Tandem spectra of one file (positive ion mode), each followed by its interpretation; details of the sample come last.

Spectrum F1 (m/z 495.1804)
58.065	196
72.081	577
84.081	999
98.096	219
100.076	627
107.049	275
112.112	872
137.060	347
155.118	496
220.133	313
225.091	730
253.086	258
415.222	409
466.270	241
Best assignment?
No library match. Ranked ion formulas (unconfirmed): C19H31N2O13+ (87% of fragment height). Losses from the precursor: SO3 to 415.222. Small ions: 155.118 C8H15N2O+, 112.112 C7H14N+, 107.049 C7H7O+, 100.076 C5H10NO+, 98.096 C6H12N+, 84.081 C5H10N+, 72.081 C4H10N+, 58.065 C3H8N+. Possible markers: 84.081 (lysine or pipecolate immonium). tR 4.1 min.

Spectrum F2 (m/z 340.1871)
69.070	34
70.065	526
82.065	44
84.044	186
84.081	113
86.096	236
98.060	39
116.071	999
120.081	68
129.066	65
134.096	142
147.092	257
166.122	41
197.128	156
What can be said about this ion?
Tentatively CCC(C)C(NC(=O)C1CCC(=O)N1)C(=O)N1CCCC1C(=O)O or a related isomer (C16H25N3O5, [M+H]+). Confidence 0.56. tR 4.0 min.
Annotated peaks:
- 70.065 C4H8N+
- 82.065 C5H8N+
- 84.044 C4H6NO+
- 84.081 C5H10N+
- 86.096 C5H12N+
- 116.071 C5H10NO2+
- 120.081 C8H10N+
- 129.066 C5H9N2O2+
- 134.096 C9H12N+
- 147.092 C9H11N2+ loss of C7H15NO5
- 166.122 C10H16NO+ loss of C6H10N2O4
- 197.128 C10H17N2O2+ loss of C6H9NO3
Structure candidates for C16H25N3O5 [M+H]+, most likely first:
- CCC(C)C(NC(=O)C1CCC(=O)N1)C(=O)N1CCCC1C(=O)O, p=56%
- CC(C)CC(NC(=O)C1CCC(=O)N1)C(=O)N1CCCC1C(=O)O, p=11%
- other, p=33%

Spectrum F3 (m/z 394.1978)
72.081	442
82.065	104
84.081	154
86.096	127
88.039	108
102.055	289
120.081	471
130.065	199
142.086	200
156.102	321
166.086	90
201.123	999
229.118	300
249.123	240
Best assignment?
[M+H]+ of C19H27N3O6; probably Glu-Val-Phe, CC(C)C(NC(=O)C(N)CCC(=O)O)C(=O)NC(Cc1ccccc1)C(=O)O or a near isomer. Confidence 0.78. tR 4.0 min.
Annotated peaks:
- 72.081 C4H10N+
- 82.065 C5H8N+
- 84.081 C5H10N+
- 86.096 C5H12N+
- 88.039 C3H6NO2+
- 102.055 C4H8NO2+
- 120.081 C8H10N+
- 130.065 C9H8N+
- 142.086 C7H12NO2+
- 156.102 C8H14NO2+
- 166.086 C9H12NO2+
- 201.123 C9H17N2O3+ loss of C10H11NO3
- 229.118 C10H17N2O4+ loss of C9H11NO2
- 249.123 C13H17N2O3+ loss of C6H11NO3

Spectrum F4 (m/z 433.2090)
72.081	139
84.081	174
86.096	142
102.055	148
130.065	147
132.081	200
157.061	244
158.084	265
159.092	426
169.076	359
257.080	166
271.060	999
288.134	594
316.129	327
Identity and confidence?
Ion C21H29N4O6+, likely [M+H]+ of C21H28N4O6; structure open. Confidence 0.86. tR 4.0 min.
Annotated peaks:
- 72.081 C4H10N+
- 84.081 C5H10N+
- 86.096 C5H12N+
- 102.055 C4H8NO2+
- 130.065 C9H8N+
- 132.081 C9H10N+
- 157.061 C6H9N2O3+
- 158.084 C10H10N2+•
- 159.092 C10H11N2+
- 169.076 C11H9N2+
- 257.080 C15H13O4+ loss of C6H16N4O2
- 271.060 C15H11O5+ loss of C6H18N4O
- 288.134 C15H18N3O3+ loss of C6H11NO3
- 316.129 C16H18N3O4+ loss of C5H11NO2
Structure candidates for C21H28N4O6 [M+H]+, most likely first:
- COC(=O)CC(N)C(=O)NC(Cc1c[nH]c2ccccc12)C(=O)NC(C(=O)O)C(C)C (in silico), p=15%
- other, p=85%

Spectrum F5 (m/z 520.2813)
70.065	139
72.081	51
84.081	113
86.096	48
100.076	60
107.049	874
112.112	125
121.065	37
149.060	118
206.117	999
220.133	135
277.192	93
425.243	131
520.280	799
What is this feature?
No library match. No confident formula. Small ions: 112.112 C7H14N+, 107.049 C7H7O+, 100.076 C5H10NO+, 84.081 C5H10N+, 72.081 C4H10N+, 70.065 C4H8N+. tR 4.0 min.

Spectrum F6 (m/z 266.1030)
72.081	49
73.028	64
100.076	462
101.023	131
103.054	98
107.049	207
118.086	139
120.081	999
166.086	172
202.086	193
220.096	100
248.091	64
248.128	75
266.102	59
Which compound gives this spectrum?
[M+H]+ of C13H15NO5; best candidate, uncertain: N-succinyl-phenylalanine, O=C(O)CCC(=O)NC(Cc1ccccc1)C(=O)O. Confidence 0.68. tR 4.1 min.
Annotated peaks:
- 72.081 C4H10N+ loss of C9H6O5
- 73.028 C3H5O2+ loss of C10H11NO3
- 100.076 C5H10NO+ loss of C8H6O4
- 101.023 C4H5O3+ loss of C9H11NO2
- 103.054 C8H7+ loss of C5H9NO5
- 107.049 C7H7O+ loss of C6H9NO4
- 118.086 C5H12NO2+ loss of C8H4O3
- 120.081 C8H10N+ loss of C5H6O5
- 166.086 C9H12NO2+ loss of C4H4O3
- 202.086 C12H12NO2+ loss of CH2O2 + H2O
- 220.096 C12H14NO3+ loss of CH2O2
- 248.091 C13H14NO4+ loss of H2O
- 266.102 C13H16NO5+ precursor
Structure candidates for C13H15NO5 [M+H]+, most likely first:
- N-succinyl-phenylalanine, O=C(O)CCC(=O)NC(Cc1ccccc1)C(=O)O, p=68%
- other, p=32%

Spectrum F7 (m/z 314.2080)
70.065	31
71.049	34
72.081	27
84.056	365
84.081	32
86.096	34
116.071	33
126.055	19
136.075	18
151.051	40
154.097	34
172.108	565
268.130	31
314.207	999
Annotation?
Ion C15H28N3O4+, likely [M+H]+ of C15H27N3O4; structure open. Confidence 0.72. tR 4.0 min.
Annotated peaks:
- 70.065 C4H8N+
- 71.049 C4H7O+
- 72.081 C4H10N+
- 84.056 C3H6N3+
- 84.081 C5H10N+
- 86.096 C5H12N+
- 116.071 C5H10NO2+ loss of C10H18N2O2
- 151.051 C7H7N2O2+ loss of C8H21NO2
- 154.097 C7H12N3O+ loss of C8H16O3
- 172.108 C7H14N3O2+ loss of C8H14O2
- 314.207 C15H28N3O4+ precursor
Structure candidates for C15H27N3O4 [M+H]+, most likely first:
- CC(C)=CCCC(C(=O)O)C1CN(CC(O)CCO)C(=N)N1, p=45%
- CC(C)CC1CC(C(=O)O)C2CN(CC(O)CCO)C(=N)N12 (in silico), p=3%
- other, p=52%

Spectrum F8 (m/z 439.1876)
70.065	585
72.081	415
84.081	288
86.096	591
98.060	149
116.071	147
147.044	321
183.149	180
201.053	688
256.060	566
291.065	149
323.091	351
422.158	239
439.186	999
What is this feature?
Ion C24H27N2O6+, likely [M+H]+ of C24H26N2O6; structure open. This scan alone may not settle the call. Confidence 0.77. tR 4.0 min.
Annotated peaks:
- 70.065 C4H8N+
- 72.081 C4H10N+
- 84.081 C5H10N+
- 86.096 C5H12N+
- 98.060 C5H8NO+
- 116.071 C5H10NO2+
- 147.044 C9H7O2+
- 183.149 C10H19N2O+
- 256.060 C14H10NO4+ loss of C10H17NO2
- 291.065 C18H11O4+ loss of C6H16N2O2
- 323.091 C19H15O5+ loss of C5H12N2O
- 422.158 C24H24NO6+ loss of NH3
- 439.186 C24H27N2O6+ precursor

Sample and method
Organism: Mus musculus
Instrument: Q Exactive
Sample: strain: C57BL/6J; material: feces; method: Q Exactive
Study: Hyperglycemic Gut Antibiotic Resilience
